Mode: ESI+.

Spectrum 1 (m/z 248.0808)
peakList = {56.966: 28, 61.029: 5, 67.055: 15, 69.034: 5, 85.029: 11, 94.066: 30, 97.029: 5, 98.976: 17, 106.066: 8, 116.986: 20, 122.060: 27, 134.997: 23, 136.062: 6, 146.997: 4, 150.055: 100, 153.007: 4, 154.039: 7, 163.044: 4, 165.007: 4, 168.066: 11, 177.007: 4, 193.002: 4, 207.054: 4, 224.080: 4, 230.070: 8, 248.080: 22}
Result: Likely calcium adduct ion: CaC8H18NO5+. CE 27.5.

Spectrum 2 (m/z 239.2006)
peakList = {55.055: (29, "C4H7+"), 57.071: (83, "C4H9+"), 67.055: (45, "C5H7+"), 69.071: (46, "C5H9+"), 79.055: (20, "C6H7+"), 81.071: (67, "C6H9+"), 83.086: (19, "C6H11+"), 85.029: (23, "C4H5O2+"), 85.065: (54, "C5H9O+"), 93.071: (38, "C7H9+"), 95.050: (42, "C6H7O+"), 95.086: (84, "C7H11+"), 97.065: (20, "C6H9O+"), 105.070: (31, "C8H9+"), 107.086: (39, "C8H11+"), 109.065: (100, "C7H9O+"), 109.102: (54, "C8H13+"), 119.086: (29, "C9H11+"), 123.081: (25, "C8H11O+"), 123.117: (22, "C9H15+"), 133.101: 26, 135.117: (26, "C10H15+"), 137.097: (22, "C9H13O+"), 183.117: 20, 203.179: (31, "C15H23+"), 221.153: 22, 221.190: (29, "C15H25O+"), 239.201: (24, "precursor")}
Result: Likely formula C15H26O2 ([M+H]+, ion C15H27O2+). CE 27.5.
Possible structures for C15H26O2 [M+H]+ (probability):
  Geranyl 3-methylbutanoate, CC(C)=CCCC(C)=CCOC(=O)CC(C)C, p=17%
  not listed, p=83%

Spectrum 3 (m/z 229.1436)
peakList = {55.055: (16, "C4H7+"), 57.034: (15, "C3H5O+"), 67.055: (75, "C5H7+"), 69.071: (17, "C5H9+"), 79.055: (14, "C6H7+"), 81.071: (52, "C6H9+"), 83.086: (10, "C6H11+"), 91.055: (28, "C7H7+"), 93.071: (16, "C7H9+"), 95.086: (25, "C7H11+"), 97.065: (12, "C6H9O+"), 105.070: (32, "C8H9+"), 107.086: (15, "C8H11+"), 109.102: (75, "C8H13+"), 119.086: (41, "C9H11+"), 121.101: (18, "C9H13+"), 123.117: (17, "C9H15+"), 129.070: (12, "C10H9+"), 131.086: (9, "C10H11+"), 133.101: (13, "C10H13+"), 145.101: (18, "C11H13+"), 147.117: (65, "C11H15+"), 157.101: (21, "C12H13+"), 159.117: 13, 165.127: (28, "C11H17O+"), 173.118: (26, "C9H17O3+"), 175.112: (15, "C12H15O+"), 229.144: (100, "precursor")}
Result: Probably FA 12:2;O2, C12H20O4, as [M+H]+. CE 27.5.

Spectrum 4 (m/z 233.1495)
peakList = {56.050: (14, "C3H6N+"), 74.061: (100, "C3H8NO+"), 86.097: (20, "C5H12N+"), 132.102: (18, "C6H14NO2+"), 187.144: (10, "C9H19N2O2+"), 215.139: (5, "C10H19N2O3+"), 233.150: (14, "precursor")}
Result: Likely formula C10H20N2O4 ([M+H]+, ion C10H21N2O4+). CE 27.5.
Possible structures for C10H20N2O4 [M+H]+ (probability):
  Threonylleucine, CC(C)CC(NC(=O)C(N)C(C)O)C(=O)O, p=30%
  Thr-Ile, CCC(C)C(NC(=O)C(N)C(C)O)C(=O)O, p=10%
  not listed, p=60%

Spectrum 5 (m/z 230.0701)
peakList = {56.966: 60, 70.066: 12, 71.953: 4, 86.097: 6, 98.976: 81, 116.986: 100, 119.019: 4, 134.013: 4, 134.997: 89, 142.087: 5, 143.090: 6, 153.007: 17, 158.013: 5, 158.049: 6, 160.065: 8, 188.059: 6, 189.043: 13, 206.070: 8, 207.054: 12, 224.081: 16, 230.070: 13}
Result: Likely calcium adduct ion: CaC8H16NO4+. CE 27.5.

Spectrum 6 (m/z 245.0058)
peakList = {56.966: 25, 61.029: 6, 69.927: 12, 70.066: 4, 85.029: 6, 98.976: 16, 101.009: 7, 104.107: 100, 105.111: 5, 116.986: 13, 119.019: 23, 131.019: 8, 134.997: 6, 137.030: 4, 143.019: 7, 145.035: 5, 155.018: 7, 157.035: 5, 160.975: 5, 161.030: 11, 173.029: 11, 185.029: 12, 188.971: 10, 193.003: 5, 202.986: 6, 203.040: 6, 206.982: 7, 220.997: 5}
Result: Fragments with one fitting formula: 85.029 C4H5O2+, 61.029 C2H5O2+. Formula: undetermined. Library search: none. CE 27.5.

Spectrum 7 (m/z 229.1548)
peakList = {56.966: 14, 58.066: (5, "C3H8N+"), 60.082: (6, "C3H10N+"), 61.029: (3, "C2H5O2+"), 69.034: (3, "C4H5O+"), 70.066: (29, "C4H8N+"), 72.081: (3, "C4H10N+"), 73.029: (3, "C3H5O2+"), 84.081: (4, "C5H10N+"), 85.029: (5, "C4H5O2+"), 91.055: (4, "C7H7+"), 97.029: (4, "C5H5O2+"), 98.976: 13, 114.055: (3, "C5H8NO2+"), 116.071: (3, "C5H10NO2+"), 116.986: 12, 119.049: (4, "C8H7O+"), 124.076: (3, "C7H10NO+"), 134.997: 8, 137.060: (5, "C8H9O2+"), 142.086: (24, "C7H12NO2+"), 146.997: 4, 147.044: 7, 158.996: 3, 177.007: 6, 184.031: 3, 217.055: 6, 229.155: (100, "precursor")}
Result: Ion formula probably C11H21N2O3+. This spectrum alone may not be enough to confirm it. CE 27.5.
Possible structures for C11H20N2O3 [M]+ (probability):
  Tmap, CC(C(=O)N1CCCC1C(=O)[O-])[N+](C)(C)C, p=30%
  not listed, p=70%

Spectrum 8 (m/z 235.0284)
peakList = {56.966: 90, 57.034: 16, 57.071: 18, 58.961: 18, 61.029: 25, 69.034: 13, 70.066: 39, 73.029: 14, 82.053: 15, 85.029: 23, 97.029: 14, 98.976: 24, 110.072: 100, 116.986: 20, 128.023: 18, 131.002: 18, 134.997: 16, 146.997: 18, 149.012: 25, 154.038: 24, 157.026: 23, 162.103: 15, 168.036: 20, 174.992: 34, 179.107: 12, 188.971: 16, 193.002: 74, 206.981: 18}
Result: Fragments with one fitting formula: 97.029 C5H5O2+, 85.029 C4H5O2+, 73.029 C3H5O2+, 69.034 C4H5O+. Formula: undetermined. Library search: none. CE 27.5.

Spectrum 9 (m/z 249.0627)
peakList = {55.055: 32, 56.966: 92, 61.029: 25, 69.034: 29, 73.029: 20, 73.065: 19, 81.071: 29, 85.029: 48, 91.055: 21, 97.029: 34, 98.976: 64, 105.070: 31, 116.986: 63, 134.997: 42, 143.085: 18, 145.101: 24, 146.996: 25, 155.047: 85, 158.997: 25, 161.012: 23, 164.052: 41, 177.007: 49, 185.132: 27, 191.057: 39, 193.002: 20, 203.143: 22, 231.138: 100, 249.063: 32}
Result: Mass differences fit C4H8 to 193.002. Fragments with one fitting formula: 97.029 C5H5O2+, 91.055 C7H7+, 85.029 C4H5O2+, 81.071 C6H9+, 73.065 C4H9O+, 73.029 C3H5O2+, 69.034 C4H5O+. Often a marker: 91.055 (benzyl or tropylium); isomers are possible. Formula: undetermined. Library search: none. CE 27.5.

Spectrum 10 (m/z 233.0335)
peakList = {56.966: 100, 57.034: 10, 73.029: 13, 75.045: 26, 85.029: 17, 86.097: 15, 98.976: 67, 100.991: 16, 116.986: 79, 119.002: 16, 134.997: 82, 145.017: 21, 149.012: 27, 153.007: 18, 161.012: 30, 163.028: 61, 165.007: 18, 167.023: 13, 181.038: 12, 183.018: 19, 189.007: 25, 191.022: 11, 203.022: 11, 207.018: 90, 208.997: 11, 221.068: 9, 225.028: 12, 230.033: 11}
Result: Likely calcium adduct ion: CaC7H13O6+. CE 27.5.

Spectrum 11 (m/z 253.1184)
peakList = {55.055: (4, "C4H7+"), 69.034: (5, "C4H5O+"), 73.066: (18, "C4H9O+"), 85.029: (27, "C4H5O2+"), 97.029: (6, "C5H5O2+"), 98.985: 34, 103.055: (5, "C8H7+"), 120.081: (100, "C8H10N+"), 127.039: (5, "C6H7O3+"), 145.050: (7, "C6H9O4+"), 253.119: (5, "precursor")}
Result: [M+H]+ of C12H16N2O4; a weak lead is H-Phe-Ser-OH, NC(Cc1ccccc1)C(=O)NC(CO)C(=O)O or something close to it. CE 27.5.
Possible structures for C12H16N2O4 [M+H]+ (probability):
  H-Phe-Ser-OH, NC(Cc1ccccc1)C(=O)NC(CO)C(=O)O, p=58%
  not listed, p=42%

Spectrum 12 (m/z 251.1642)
peakList = {55.055: (8, "C4H7+"), 67.055: (6, "C5H7+"), 69.071: (12, "C5H9+"), 79.055: (9, "C6H7+"), 81.071: (11, "C6H9+"), 83.050: (9, "C5H7O+"), 91.055: (6, "C7H7+"), 93.070: (27, "C7H9+"), 95.050: (5, "C6H7O+"), 95.086: (10, "C7H11+"), 98.985: 37, 99.045: (6, "C5H7O2+"), 105.070: (13, "C8H9+"), 107.086: (9, "C8H11+"), 109.065: (5, "C7H9O+"), 111.044: (11, "C6H7O2+"), 121.101: (36, "C9H13+"), 131.086: (5, "C10H11+"), 145.101: (14, "C11H13+"), 149.096: (14, "C10H13O+"), 159.117: (6, "C12H15+"), 163.112: (11, "C11H15O+"), 167.107: (100, "C10H15O2+"), 187.112: (11, "C13H15O+"), 205.122: (7, "C13H17O2+"), 215.107: 8, 233.117: 5, 251.164: (18, "precursor")}
Result: Likely formula C15H22O3 ([M+H]+, ion C15H23O3+). CE 27.5.

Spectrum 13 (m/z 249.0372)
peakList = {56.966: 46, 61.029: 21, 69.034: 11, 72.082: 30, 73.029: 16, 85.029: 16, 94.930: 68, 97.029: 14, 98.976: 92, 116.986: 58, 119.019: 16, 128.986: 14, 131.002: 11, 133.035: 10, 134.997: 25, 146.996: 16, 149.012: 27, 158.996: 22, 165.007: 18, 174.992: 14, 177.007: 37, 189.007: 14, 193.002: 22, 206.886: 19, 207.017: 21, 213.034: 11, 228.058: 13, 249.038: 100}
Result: Fragments with one fitting formula: 97.029 C5H5O2+, 85.029 C4H5O2+, 73.029 C3H5O2+, 72.082 C4H10N+. Formula: undetermined. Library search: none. CE 27.5.

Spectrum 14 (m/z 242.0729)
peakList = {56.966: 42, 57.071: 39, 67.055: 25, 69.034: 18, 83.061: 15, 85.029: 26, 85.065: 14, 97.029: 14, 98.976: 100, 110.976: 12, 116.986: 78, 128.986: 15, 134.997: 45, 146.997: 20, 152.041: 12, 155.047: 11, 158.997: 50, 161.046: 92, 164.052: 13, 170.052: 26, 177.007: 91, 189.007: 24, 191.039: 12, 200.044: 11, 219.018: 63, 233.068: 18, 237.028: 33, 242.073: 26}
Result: Fragments with one fitting formula: 83.061 C4H7N2+. Formula: undetermined. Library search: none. CE 27.5.

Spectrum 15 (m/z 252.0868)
peakList = {74.024: (25, "C2H4NO2+"), 88.040: (46, "C3H6NO2+"), 91.055: (100, "C7H7+ benzyl/tropylium"), 98.985: 7, 116.035: (14, "C4H6NO3+"), 134.045: (68, "C4H8NO4+ (*NC(CC(=O)O)C(=O)O)"), 136.062: 56, 234.076: (7, "C12H12NO4+"), 234.135: 10}
Result: [M+H]+ of C12H13NO5, probably Phenylacetylaspartic acid, O=C(O)CC(NC(=O)Cc1ccccc1)C(=O)O. CE 27.5.
Possible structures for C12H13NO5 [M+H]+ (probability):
  Phenylacetylaspartic acid, O=C(O)CC(NC(=O)Cc1ccccc1)C(=O)O, p=77%
  not listed, p=23%

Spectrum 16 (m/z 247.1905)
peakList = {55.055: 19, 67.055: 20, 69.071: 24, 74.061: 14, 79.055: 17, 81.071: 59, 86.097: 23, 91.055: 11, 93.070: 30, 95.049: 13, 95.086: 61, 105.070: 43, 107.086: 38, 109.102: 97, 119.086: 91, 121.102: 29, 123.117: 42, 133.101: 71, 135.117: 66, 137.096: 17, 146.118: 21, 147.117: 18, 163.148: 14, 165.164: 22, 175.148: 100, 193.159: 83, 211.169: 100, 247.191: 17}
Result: Mass differences fit 2 H2O to 211.169, 3 H2O to 193.159. Fragments with one fitting formula: 86.097 C5H12N+. Often a marker: 86.097 (leucine or isoleucine immonium); isomers are possible. Formula: undetermined. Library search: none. CE 27.5.

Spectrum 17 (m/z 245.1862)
peakList = {69.071: (10, "C5H9+"), 86.097: (100, "C5H12N+"), 245.186: (6, "precursor")}
Result: [M+H]+ of C12H24N2O3; a weak lead is H-Leu-Ile-OH, CCC(C)C(NC(=O)C(N)CC(C)C)C(=O)O or something close to it. Class: Carboxylic acids and derivatives. CE 27.5.
Possible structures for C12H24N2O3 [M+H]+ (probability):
  Isoleucylisoleucine, CCC(C)C(N)C(=O)NC(C(=O)O)C(C)CC, p=6%
  Leucylleucine, CC(C)CC(N)C(=O)NC(CC(C)C)C(=O)O, p=5%
  H-Leu-Ile-OH, CCC(C)C(NC(=O)C(N)CC(C)C)C(=O)O, p=5%
  H-Ile-Leu-OH, CCC(C)C(N)C(=O)NC(CC(C)C)C(=O)O, p=4%
  not listed, p=80%

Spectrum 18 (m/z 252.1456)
peakList = {81.071: (5, "C6H9+"), 91.055: (6, "C7H7+"), 98.985: 10, 119.086: 4, 121.101: 18, 133.101: 5, 136.062: (100, "C5H6N5+"), 149.133: 7, 175.148: 11, 234.135: (16, "C11H16N5O+"), 252.146: (64, "precursor")}
Result: Likely formula C11H17N5O2 ([M+H]+, ion C11H18N5O2+). Class: Imidazopyrimidines. CE 27.5.

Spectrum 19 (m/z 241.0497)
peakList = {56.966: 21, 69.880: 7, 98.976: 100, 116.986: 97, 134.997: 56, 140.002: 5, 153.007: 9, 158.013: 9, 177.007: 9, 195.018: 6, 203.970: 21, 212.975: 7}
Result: Likely calcium adduct ion: CaC8H13N2O4+. CE 27.5.

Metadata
Organism listed for the study: Causonis japonica
Acquired on: Q Exactive
Data set: Reference metabolome of Causonis japonica, several tissues, redundant spectra removed
